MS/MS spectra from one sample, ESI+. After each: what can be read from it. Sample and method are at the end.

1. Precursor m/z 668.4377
(151.0756,100) C9H11O2+, (217.0861,50) C13H13O3+, (191.1072,22) C12H15O2+, (291.0865,19) C15H15O6+, (480.3604,17), (247.0961,16) C14H15O4+, (85.0285,13) C4H5O2+, (216.0781,12) C13H12O3+•, (293.1013,12) C15H17O6+, (555.3688,9) C34H51O6+ (C2H11NO4 lost), (175.0757,7) C11H11O2+, (415.3571,7) C28H47O2+, (205.1226,7) C13H17O2+, (95.0858,6) C7H11+, (159.0287,6) C6H7O5+, (113.0233,6) C5H5O3+, (123.0806,6) C8H11O+, (69.0700,5) C5H9+, (165.0914,5) C10H13O2+, (177.0903,5) C11H13O2+, (141.0185,4) C6H5O4+, (57.0702,4) C4H9+, (83.0856,4), (537.3579,3), (111.1170,3), (71.0856,3), (81.0699,3), (57.0337,3)
Likely formula C36H58O10 ([M+NH4]+, ion C36H62NO10+). Estimated probability 0.77. Retention time: 8.5 min.

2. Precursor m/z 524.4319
(165.0911,100) C10H13O2+, (461.3613,48) C29H49O4+ (C2H9NO lost), (81.0700,44) C6H9+, (95.0856,25) C7H11+, (184.0736,25) C9H12O4+•, (69.0700,23) C5H9+, (387.2894,22), (149.0965,18) C10H13O+, (109.1010,17) C8H13+, (67.0544,17) C5H7+, (93.0699,16) C7H9+, (443.3515,16) C29H47O3+ (C2H11NO2 lost), (55.0546,15) C4H7+, (139.0753,15) C8H11O2+, (123.1174,14) C9H15+, (107.0856,13) C8H11+, (121.1012,12) C9H13+, (121.0648,11) C8H9O+, (163.0759,11) C10H11O2+, (86.0965,10), (179.0701,10) C10H11O3+, (83.0854,9) C6H11+, (145.1014,9) C11H13+, (104.1074,9), (177.0906,9) C11H13O2+, (425.3416,8) C29H45O2+ (C2H13NO3 lost), (71.0856,8) C5H11+, (109.0649,8) C7H9O+
Likely formula C31H54O5 ([M+NH4]+, ion C31H58NO5+). Estimated probability 0.80. Retention time: 8.3 min.

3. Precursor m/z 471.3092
(471.3067,100) C24H48KO6+ precursor, (89.0598,37), (133.0859,21), (57.0702,16) C4H9+, (71.0857,16) C5H11+, (85.1011,7) C6H13+, (177.1127,7), (72.0888,6), (199.1259,5), (87.0440,5) C4H7O2+, (73.0285,5) C3H5O2+, (98.9841,5) C2H4KO2+, (383.3437,4), (73.0645,4) C4H9O+, (108.8717,3), (51.9229,3)
Likely formula C24H48O6 ([M+K]+, ion C24H48KO6+). Another ion of the same compound would help confirm this. Estimated probability 0.81. Retention time: 8.4 min.

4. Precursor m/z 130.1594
(130.1592,100) C8H20N+ precursor, (87.0041,43), (88.1121,42) C5H14N+ (C3H6 lost), (72.0808,12) C4H10N+ (C4H10 lost), (74.0965,11) C4H12N+ (C4H8 lost), (57.0702,11) C4H9+ (C4H11N lost), (77.9988,11), (113.9637,9), (85.0760,4), (74.0236,4), (96.0096,4), (113.0712,3), (59.0607,3), (70.0653,2), (86.0964,2) C5H12N+ (C3H8 lost), (86.0066,2), (87.0917,2), (113.1072,2), (72.0446,2), (55.0546,1), (101.8771,1), (84.0808,1)
Composition C8H20N+; not identified further. Estimated probability 1.00. Retention time: 8.2 min.

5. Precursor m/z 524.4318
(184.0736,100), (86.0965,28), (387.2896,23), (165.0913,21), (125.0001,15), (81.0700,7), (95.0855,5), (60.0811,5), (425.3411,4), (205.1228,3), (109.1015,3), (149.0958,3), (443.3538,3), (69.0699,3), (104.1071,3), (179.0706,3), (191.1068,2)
Candidate ion formulas, none certain: C31H58NO5+, score 0.75. Assuming C31H58NO5+: assigned ions: 165.0913 C10H13O2+, 95.0855 C7H11+, 81.0700 C6H9+. Retention time: 8.2 min.

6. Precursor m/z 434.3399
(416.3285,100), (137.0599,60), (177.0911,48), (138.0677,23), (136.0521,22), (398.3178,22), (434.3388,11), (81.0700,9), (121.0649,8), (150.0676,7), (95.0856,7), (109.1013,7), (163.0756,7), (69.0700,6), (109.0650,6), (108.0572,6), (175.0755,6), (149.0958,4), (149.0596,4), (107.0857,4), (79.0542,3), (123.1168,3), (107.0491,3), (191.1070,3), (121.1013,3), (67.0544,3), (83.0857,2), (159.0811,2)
Candidate ion formulas, none certain: C24H49ClNO3+, score 0.52. Top candidate: [M+H]+ of C24H48ClNO3. Assuming C24H49ClNO3+: fragment formulas: 416.3285 C24H47ClNO2+, 398.3178 C24H45ClNO+, 150.0676 C6H13ClNO+, 149.0958 C10H13O+, 138.0677 C5H13ClNO+, 136.0521 C5H11ClNO+, 121.0649 C8H9O+, 109.1013 C8H13+, 109.0650 C7H9O+, 108.0572 C4H11ClN+, 95.0856 C7H11+, 81.0700 C6H9+, 69.0700 C5H9+. Precursor loses H2O to 416.3285, 2 H2O to 398.3178. Retention time: 8.3 min.

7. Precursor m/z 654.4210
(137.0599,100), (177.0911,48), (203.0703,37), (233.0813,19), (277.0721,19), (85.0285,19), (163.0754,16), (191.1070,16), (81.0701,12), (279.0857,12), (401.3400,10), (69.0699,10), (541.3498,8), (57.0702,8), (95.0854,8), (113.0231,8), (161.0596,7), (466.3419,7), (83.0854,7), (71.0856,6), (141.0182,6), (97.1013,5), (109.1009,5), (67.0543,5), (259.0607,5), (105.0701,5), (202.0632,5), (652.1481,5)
Fragments with one fitting formula: 141.0182 C6H5O4+, 113.0231 C5H5O3+, 109.1009 C8H13+, 97.1013 C7H13+, 95.0854 C7H11+, 85.0285 C4H5O2+, 83.0854 C6H11+, 81.0701 C6H9+, 71.0856 C5H11+, 69.0699 C5H9+, 57.0702 C4H9+. Retention time: 8.3 min.

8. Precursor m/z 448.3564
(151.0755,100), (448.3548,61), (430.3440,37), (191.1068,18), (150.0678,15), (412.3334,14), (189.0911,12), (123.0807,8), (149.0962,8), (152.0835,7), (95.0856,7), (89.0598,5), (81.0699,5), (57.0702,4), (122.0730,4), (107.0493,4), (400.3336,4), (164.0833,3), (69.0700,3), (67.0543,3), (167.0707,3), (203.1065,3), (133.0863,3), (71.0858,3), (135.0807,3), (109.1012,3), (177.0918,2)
Candidate ion formulas, none certain: C25H51ClNO3+, score 0.22; C24H51NO4P+, score 0.18. Precursor loses H2O to 430.3440. Fragments with one fitting formula: 149.0962 C10H13O+, 123.0807 C8H11O+, 95.0856 C7H11+. Retention time: 8.4 min.

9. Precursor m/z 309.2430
(277.2163,100) C18H29O2+ (CH4O lost), (81.0336,44) C5H5O+, (67.0543,41) C5H7+, (81.0700,31) C6H9+, (93.0700,30) C7H9+, (69.0700,29) C5H9+, (79.0543,28) C6H7+, (151.1119,26) C10H15O+ (C9H18O2 lost), (95.0492,23) C6H7O+, (107.0857,20) C8H11+, (55.0546,18) C4H7+, (105.0699,16) C8H9+, (91.0542,15) C7H7+, (95.0856,14) C7H11+, (83.0491,14) C5H7O+, (109.1014,13) C8H13+, (53.0390,12) C4H5+, (133.1009,11) C10H13+ (C9H20O3 lost), (125.0962,10) C8H13O+ (C11H20O2 lost), (121.1014,10) C9H13+ (C10H20O3 lost), (119.0857,9) C9H11+ (C10H22O3 lost), (161.1324,9) C12H17+ (C7H16O3 lost), (135.1167,8) C10H15+ (C9H18O3 lost), (97.1013,8) C7H13+, (147.1169,8) C11H15+ (C8H18O3 lost), (165.1277,8) C11H17O+ (C8H16O2 lost), (109.0648,7) C7H9O+, (83.0855,7) C6H11+
A weak lead: FA 18:3;O methyl ester, C19H32O3, [M+H]+. Estimated probability 0.63. Retention time: 8.4 min.

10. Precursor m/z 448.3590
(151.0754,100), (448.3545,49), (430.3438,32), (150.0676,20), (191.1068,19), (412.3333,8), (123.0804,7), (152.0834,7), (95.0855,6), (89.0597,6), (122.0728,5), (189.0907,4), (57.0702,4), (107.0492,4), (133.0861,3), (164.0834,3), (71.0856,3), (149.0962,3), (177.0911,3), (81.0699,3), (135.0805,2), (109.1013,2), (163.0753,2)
Fragments with one fitting formula: 123.0804 C8H11O+, 95.0855 C7H11+, 89.0597 C4H9O2+. Retention time: 8.4 min.

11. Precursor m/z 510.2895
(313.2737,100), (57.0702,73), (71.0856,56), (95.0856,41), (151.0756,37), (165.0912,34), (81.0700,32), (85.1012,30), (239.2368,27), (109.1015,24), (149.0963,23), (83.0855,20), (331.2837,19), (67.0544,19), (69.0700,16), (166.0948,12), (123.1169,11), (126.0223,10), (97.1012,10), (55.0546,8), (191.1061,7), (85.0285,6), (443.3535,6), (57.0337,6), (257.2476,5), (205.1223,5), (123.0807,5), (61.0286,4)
Candidate ion formulas, none certain: C27H44NO6S+, score 0.53. Assuming C27H44NO6S+: fragment formulas: 331.2837 C19H39O4+, 313.2737 C19H37O3+, 257.2476 C16H33O2+, 239.2368 C16H31O+, 205.1223 C13H17O2+, 191.1061 C12H15O2+, 165.0912 C10H13O2+, 151.0756 C9H11O2+, 149.0963 C10H13O+, 126.0223 C2H8NO3S+, 123.1169 C9H15+, 123.0807 C8H11O+, 109.1015 C8H13+, 97.1012 C7H13+, 95.0856 C7H11+, 85.1012 C6H13+, 85.0285 C4H5O2+, 83.0855 C6H11+, 81.0700 C6H9+, 71.0856 C5H11+, 69.0700 C5H9+, 67.0544 C5H7+, 61.0286 C2H5O2+, 57.0702 C4H9+, 57.0337 C3H5O+, 55.0546 C4H7+. Retention time: 8.1 min.

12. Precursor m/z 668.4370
(151.0754,100) C9H11O2+, (217.0858,40) C13H13O3+, (191.1067,26) C12H15O2+, (291.0864,21) C15H15O6+, (480.3594,16), (247.0963,13) C14H15O4+, (555.3677,13) C34H51O6+ (C2H11NO4 lost), (85.0284,11) C4H5O2+, (293.1026,11) C15H17O6+, (216.0777,8), (175.0753,7) C11H11O2+, (205.1225,7) C13H17O2+, (415.3568,7) C28H47O2+, (113.0232,7) C5H5O3+, (159.0287,6) C6H7O5+, (69.0700,6) C5H9+, (123.0805,6) C8H11O+, (177.0908,6) C11H13O2+, (95.0857,5) C7H11+, (165.0908,4) C10H13O2+, (83.0855,4), (273.0758,4), (537.3573,3), (97.1011,3), (141.0176,3), (57.0702,3), (81.0700,3), (125.1326,3)
Likely formula C36H58O10 ([M+NH4]+, ion C36H62NO10+). Estimated probability 0.77. Retention time: 8.4 min.

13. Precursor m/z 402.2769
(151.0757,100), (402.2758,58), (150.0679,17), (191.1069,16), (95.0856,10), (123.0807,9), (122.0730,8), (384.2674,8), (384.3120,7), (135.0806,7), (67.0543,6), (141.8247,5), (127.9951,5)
Candidate ion formulas, none certain: C21H41NO4P+, score 0.65. Top candidate: [M+H]+ of C21H40NO4P. Assuming C21H41NO4P+: assigned ions: 384.2674 C21H39NO3P+, 135.0806 C9H11O+, 123.0807 C8H11O+, 95.0856 C7H11+, 67.0543 C5H7+. Retention time: 8.1 min.

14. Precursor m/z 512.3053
(151.0756,100) C9H11O2+, (126.0222,42) C2H8NO3S+, (191.1071,12) C12H15O2+, (123.0807,9) C8H11O+, (374.2359,8) C19H36NO4S+ (C8H10O2 lost), (175.1120,8) C12H15O+, (95.0856,8) C7H11+, (387.2886,6) C25H39O3+ (C2H7NO3S lost), (189.1278,6) C13H17O+, (494.2932,4) C27H44NO5S+ (H2O lost), (67.0544,4) C5H7+, (108.0116,4) C2H6NO2S+, (81.0699,4) C6H9+, (152.0790,4), (177.0908,4), (69.0701,4), (135.0806,4), (83.0855,3), (55.0547,3), (362.2360,3), (512.3002,3) C27H46NO6S+ precursor, (161.0970,3), (369.2781,3), (205.1234,2), (93.0702,2), (107.0858,2)
Likely formula C27H45NO6S ([M+H]+, ion C27H46NO6S+). Estimated probability 0.82. Retention time: 8.5 min.
Candidates for C27H45NO6S [M+H]+, with the chance of each: Cc1c(O)cc2c(c1C)OC(C)(CCCC(C)CCCC(C)CCC(=O)NCCS(=O)(=O)O)CC2 (in silico), p=17% | not listed, p=83%

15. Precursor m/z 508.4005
(445.3304,100) C28H45O4+ (C2H9NO lost), (167.0706,80) C9H11O3+, (81.0699,46) C6H9+, (95.0857,42) C7H11+, (165.0913,40) C10H13O2+, (151.0755,35) C9H11O2+, (149.0962,31) C10H13O+, (427.3196,27) C28H43O3+ (C2H11NO2 lost), (109.1012,24) C8H13+, (69.0699,21) C5H9+, (205.1223,19) C13H17O2+, (162.0218,16), (57.0701,14) C4H9+, (67.0543,14) C5H7+, (55.0545,11) C4H7+, (189.0912,11) C12H13O2+, (83.0854,10) C6H11+, (137.1329,9) C10H17+, (79.0546,8) C6H7+, (191.1064,8) C12H15O2+, (256.2028,8), (137.0595,8) C8H9O2+, (71.0858,8) C5H11+, (91.0546,8) C7H7+, (107.0853,8) C8H11+, (203.1060,8) C13H15O2+, (244.8073,8), (349.9499,7)
Ion formula probably C30H54NO5+. This scan alone may not settle the call. Estimated probability 0.86. Retention time: 8.2 min.

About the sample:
Source: Mus musculus
Instrument: Q Exactive
Study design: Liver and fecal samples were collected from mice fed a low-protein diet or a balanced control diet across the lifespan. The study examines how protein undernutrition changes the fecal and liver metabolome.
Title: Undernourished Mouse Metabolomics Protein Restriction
